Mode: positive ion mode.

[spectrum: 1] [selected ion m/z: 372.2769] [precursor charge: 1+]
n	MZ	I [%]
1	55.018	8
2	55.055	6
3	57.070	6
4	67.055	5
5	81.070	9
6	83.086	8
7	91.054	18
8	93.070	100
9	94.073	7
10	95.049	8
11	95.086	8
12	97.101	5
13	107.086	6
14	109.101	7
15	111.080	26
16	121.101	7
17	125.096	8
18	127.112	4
C20H38NO5+; most likely C20H34O5 as [M+NH4]+. No structure assigned. It comes off at 3.9 min.
Assigned peaks: m/z 127.112 C8H15O+; m/z 111.080 C7H11O+; m/z 109.101 C8H13+; m/z 107.086 C8H11+; m/z 97.101 C7H13+; m/z 95.086 C7H11+; m/z 95.049 C6H7O+; m/z 93.070 C7H9+; m/z 91.054 C7H7+; m/z 83.086 C6H11+; m/z 81.070 C6H9+; m/z 67.055 C5H7+; m/z 57.070 C4H9+; m/z 55.055 C4H7+; m/z 55.018 C3H3O+

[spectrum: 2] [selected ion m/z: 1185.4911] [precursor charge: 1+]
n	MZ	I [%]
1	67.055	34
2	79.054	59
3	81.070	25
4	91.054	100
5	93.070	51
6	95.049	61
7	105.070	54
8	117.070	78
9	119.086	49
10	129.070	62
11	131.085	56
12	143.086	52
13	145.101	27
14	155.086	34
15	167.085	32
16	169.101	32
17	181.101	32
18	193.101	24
Low-mass fragments fit 169.101 C13H13+, 155.086 C12H11+, 145.101 C11H13+, 143.086 C11H11+, 131.085 C10H11+, 129.070 C10H9+, 119.086 C9H11+, 117.070 C9H9+, 105.070 C8H9+, 95.049 C6H7O+, 93.070 C7H9+, 91.054 C7H7+, 81.070 C6H9+, 79.054 C6H7+, 67.055 C5H7+. Possible markers: 91.054 (benzyl or tropylium). It comes off at 3.9 min.

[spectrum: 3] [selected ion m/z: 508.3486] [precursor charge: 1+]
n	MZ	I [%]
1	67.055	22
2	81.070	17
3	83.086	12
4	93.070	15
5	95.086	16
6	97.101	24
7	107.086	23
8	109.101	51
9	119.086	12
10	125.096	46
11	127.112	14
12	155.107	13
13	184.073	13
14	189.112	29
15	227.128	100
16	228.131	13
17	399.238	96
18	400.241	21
Ion formula probably C25H50NO9+. It comes off at 3.9 min.
Assigned peaks: m/z 227.128 C12H19O4+; m/z 189.112 C9H17O4+; m/z 184.073 C9H12O4+•; m/z 155.107 C9H15O2+; m/z 127.112 C8H15O+; m/z 119.086 C9H11+; m/z 109.101 C8H13+; m/z 107.086 C8H11+; m/z 97.101 C7H13+; m/z 95.086 C7H11+; m/z 93.070 C7H9+; m/z 83.086 C6H11+; m/z 81.070 C6H9+; m/z 67.055 C5H7+

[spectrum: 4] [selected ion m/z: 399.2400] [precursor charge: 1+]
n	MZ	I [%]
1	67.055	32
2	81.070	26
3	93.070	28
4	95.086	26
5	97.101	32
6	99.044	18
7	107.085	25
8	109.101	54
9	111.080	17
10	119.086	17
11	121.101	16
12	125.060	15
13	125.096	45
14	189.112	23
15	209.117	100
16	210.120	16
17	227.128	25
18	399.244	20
Ion formula probably C21H35O7+. This scan alone may not settle the call. It comes off at 3.9 min.
Assigned peaks: m/z 227.128 C12H19O4+; m/z 209.117 C12H17O3+; m/z 189.112 C9H17O4+; m/z 125.060 C7H9O2+; m/z 119.086 C9H11+; m/z 111.080 C7H11O+; m/z 109.101 C8H13+; m/z 107.085 C8H11+; m/z 99.044 C5H7O2+; m/z 97.101 C7H13+; m/z 95.086 C7H11+; m/z 93.070 C7H9+; m/z 81.070 C6H9+; m/z 67.055 C5H7+

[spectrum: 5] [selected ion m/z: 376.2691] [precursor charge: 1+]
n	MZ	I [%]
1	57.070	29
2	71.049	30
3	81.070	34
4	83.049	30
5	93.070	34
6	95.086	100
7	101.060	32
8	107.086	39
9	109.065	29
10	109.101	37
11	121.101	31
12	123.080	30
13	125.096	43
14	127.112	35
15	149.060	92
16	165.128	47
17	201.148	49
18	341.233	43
C19H38NO6+; most likely C19H34O6 as [M+NH4]+. No structure assigned. It comes off at 3.9 min.
Assigned peaks: m/z 341.233 C19H33O5+; m/z 201.148 C11H21O3+; m/z 165.128 C11H17O+; m/z 149.060 C9H9O2+; m/z 127.112 C8H15O+; m/z 109.101 C8H13+; m/z 109.065 C7H9O+; m/z 107.086 C8H11+; m/z 101.060 C5H9O2+; m/z 95.086 C7H11+; m/z 93.070 C7H9+; m/z 83.049 C5H7O+; m/z 81.070 C6H9+; m/z 71.049 C4H7O+; m/z 57.070 C4H9+

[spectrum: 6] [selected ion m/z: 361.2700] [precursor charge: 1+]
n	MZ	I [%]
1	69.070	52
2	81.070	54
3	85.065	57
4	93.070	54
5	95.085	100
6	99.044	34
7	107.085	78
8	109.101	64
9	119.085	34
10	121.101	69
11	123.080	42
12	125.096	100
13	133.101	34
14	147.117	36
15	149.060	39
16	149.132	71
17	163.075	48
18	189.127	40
Ion formula probably C18H37N2O5+. Another ion of the same compound would help confirm this. It comes off at 3.9 min.
Assigned peaks: m/z 189.127 C13H17O+; m/z 163.075 C10H11O2+; m/z 149.132 C11H17+; m/z 149.060 C9H9O2+; m/z 147.117 C11H15+; m/z 119.085 C9H11+; m/z 109.101 C8H13+; m/z 107.085 C8H11+; m/z 99.044 C5H7O2+; m/z 95.085 C7H11+; m/z 93.070 C7H9+; m/z 85.065 C5H9O+; m/z 81.070 C6H9+; m/z 69.070 C5H9+

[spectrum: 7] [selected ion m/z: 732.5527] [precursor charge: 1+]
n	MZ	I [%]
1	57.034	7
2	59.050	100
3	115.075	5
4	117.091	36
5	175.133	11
Candidate ion formulas, none certain: C40H79NO8P+ (94% of fragment height). If right, neutral C40H78NO8P, [M+H]+. Assuming C40H79NO8P+: peaks explained: 175.133 C9H19O3+, 117.091 C6H13O2+, 115.075 C6H11O2+, 59.050 C3H7O+, 57.034 C3H5O+. It comes off at 3.9 min.

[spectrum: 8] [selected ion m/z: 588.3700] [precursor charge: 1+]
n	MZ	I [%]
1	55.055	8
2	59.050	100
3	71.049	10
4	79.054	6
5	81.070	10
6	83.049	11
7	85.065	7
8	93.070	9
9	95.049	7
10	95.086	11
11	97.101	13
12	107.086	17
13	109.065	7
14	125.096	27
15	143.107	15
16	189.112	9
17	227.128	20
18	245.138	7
C30H54NO10+; most likely C30H50O10 as [M+NH4]+. No structure assigned. It comes off at 3.9 min.
Assigned peaks: m/z 245.138 C12H21O5+; m/z 227.128 C12H19O4+; m/z 189.112 C9H17O4+; m/z 143.107 C8H15O2+; m/z 109.065 C7H9O+; m/z 107.086 C8H11+; m/z 97.101 C7H13+; m/z 95.086 C7H11+; m/z 95.049 C6H7O+; m/z 93.070 C7H9+; m/z 85.065 C5H9O+; m/z 83.049 C5H7O+; m/z 81.070 C6H9+; m/z 79.054 C6H7+; m/z 71.049 C4H7O+; m/z 59.050 C3H7O+; m/z 55.055 C4H7+

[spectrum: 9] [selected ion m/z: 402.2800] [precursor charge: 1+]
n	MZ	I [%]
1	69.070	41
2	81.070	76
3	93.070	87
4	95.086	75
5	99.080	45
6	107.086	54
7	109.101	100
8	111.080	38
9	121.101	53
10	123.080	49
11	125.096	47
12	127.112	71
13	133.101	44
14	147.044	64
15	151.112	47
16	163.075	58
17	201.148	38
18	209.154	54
Low-mass fragments fit 151.112 C10H15O+, 111.080 C7H11O+, 109.101 C8H13+, 107.086 C8H11+, 95.086 C7H11+, 93.070 C7H9+, 81.070 C6H9+, 69.070 C5H9+. It comes off at 3.9 min.

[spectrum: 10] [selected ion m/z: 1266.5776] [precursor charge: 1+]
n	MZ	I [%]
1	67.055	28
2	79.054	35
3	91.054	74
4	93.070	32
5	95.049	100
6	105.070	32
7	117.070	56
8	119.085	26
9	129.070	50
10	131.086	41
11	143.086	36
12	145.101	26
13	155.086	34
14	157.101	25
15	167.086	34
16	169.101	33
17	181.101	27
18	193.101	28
Low-mass fragments fit 169.101 C13H13+, 157.101 C12H13+, 155.086 C12H11+, 145.101 C11H13+, 143.086 C11H11+, 131.086 C10H11+, 129.070 C10H9+, 119.085 C9H11+, 117.070 C9H9+, 105.070 C8H9+, 93.070 C7H9+, 91.054 C7H7+, 79.054 C6H7+, 67.055 C5H7+. Possible markers: 91.054 (benzyl or tropylium). It comes off at 3.9 min.

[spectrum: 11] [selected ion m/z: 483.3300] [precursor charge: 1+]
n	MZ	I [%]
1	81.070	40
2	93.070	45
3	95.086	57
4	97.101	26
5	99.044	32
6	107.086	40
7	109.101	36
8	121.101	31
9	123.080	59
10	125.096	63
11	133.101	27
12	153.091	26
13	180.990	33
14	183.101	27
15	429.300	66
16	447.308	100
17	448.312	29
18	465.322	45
Ion formula probably C27H47O7+. This scan alone may not settle the call. It comes off at 3.9 min.
Assigned peaks: m/z 465.322 C27H45O6+; m/z 447.308 C27H43O5+; m/z 429.300 C27H41O4+; m/z 183.101 C10H15O3+; m/z 153.091 C9H13O2+; m/z 109.101 C8H13+; m/z 107.086 C8H11+; m/z 99.044 C5H7O2+; m/z 97.101 C7H13+; m/z 95.086 C7H11+; m/z 93.070 C7H9+; m/z 81.070 C6H9+

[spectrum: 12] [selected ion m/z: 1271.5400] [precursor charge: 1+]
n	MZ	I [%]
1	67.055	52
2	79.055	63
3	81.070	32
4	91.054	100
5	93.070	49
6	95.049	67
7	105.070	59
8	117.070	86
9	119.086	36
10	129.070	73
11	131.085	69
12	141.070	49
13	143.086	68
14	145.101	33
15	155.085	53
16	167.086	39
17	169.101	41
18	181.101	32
Low-mass fragments fit 169.101 C13H13+, 155.085 C12H11+, 145.101 C11H13+, 143.086 C11H11+, 141.070 C11H9+, 131.085 C10H11+, 129.070 C10H9+, 119.086 C9H11+, 117.070 C9H9+, 105.070 C8H9+, 93.070 C7H9+, 91.054 C7H7+, 81.070 C6H9+, 79.055 C6H7+, 67.055 C5H7+. Possible markers: 91.054 (benzyl or tropylium). It comes off at 3.9 min.

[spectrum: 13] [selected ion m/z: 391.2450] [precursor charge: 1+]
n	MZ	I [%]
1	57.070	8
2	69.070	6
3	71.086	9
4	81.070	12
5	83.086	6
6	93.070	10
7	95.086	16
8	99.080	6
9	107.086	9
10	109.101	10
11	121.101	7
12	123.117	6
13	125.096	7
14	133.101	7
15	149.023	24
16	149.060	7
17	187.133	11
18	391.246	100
C21H36NaO5+; most likely C21H36O5 as [M+Na]+. No structure assigned. This scan alone may not settle the call. It comes off at 3.9 min.
Assigned peaks: m/z 391.246 C21H36NaO5+ precursor; m/z 187.133 C10H19O3+; m/z 149.060 C9H9O2+; m/z 149.023 C8H5O3+; m/z 123.117 C9H15+; m/z 109.101 C8H13+; m/z 107.086 C8H11+; m/z 99.080 C6H11O+; m/z 95.086 C7H11+; m/z 93.070 C7H9+; m/z 83.086 C6H11+; m/z 81.070 C6H9+; m/z 71.086 C5H11+; m/z 69.070 C5H9+; m/z 57.070 C4H9+

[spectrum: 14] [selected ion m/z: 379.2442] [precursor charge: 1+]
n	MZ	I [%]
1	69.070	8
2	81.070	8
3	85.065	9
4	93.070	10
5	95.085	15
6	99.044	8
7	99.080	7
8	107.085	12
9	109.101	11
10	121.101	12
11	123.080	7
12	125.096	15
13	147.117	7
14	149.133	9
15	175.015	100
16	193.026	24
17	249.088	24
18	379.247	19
Low-mass fragments fit 149.133 C11H17+, 147.117 C11H15+, 109.101 C8H13+, 107.085 C8H11+, 95.085 C7H11+, 93.070 C7H9+, 85.065 C5H9O+, 81.070 C6H9+, 69.070 C5H9+. It comes off at 3.9 min.

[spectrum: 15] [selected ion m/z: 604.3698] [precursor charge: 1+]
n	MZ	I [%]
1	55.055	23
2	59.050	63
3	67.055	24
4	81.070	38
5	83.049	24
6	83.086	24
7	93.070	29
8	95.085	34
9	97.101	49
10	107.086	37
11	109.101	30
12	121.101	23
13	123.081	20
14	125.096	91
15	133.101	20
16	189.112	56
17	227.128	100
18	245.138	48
Ion formula probably C30H54NO11+. It comes off at 3.9 min.
Assigned peaks: m/z 245.138 C12H21O5+; m/z 227.128 C12H19O4+; m/z 189.112 C9H17O4+; m/z 109.101 C8H13+; m/z 107.086 C8H11+; m/z 97.101 C7H13+; m/z 95.085 C7H11+; m/z 93.070 C7H9+; m/z 83.086 C6H11+; m/z 83.049 C5H7O+; m/z 81.070 C6H9+; m/z 67.055 C5H7+; m/z 59.050 C3H7O+; m/z 55.055 C4H7+

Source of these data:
Organism or sample type: Homo sapiens
Acquired on: Q Exactive
Extract: ethanol-water (9:1)
Method: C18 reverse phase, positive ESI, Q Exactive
Material: oral cavity swab
Time: day 7
Accession: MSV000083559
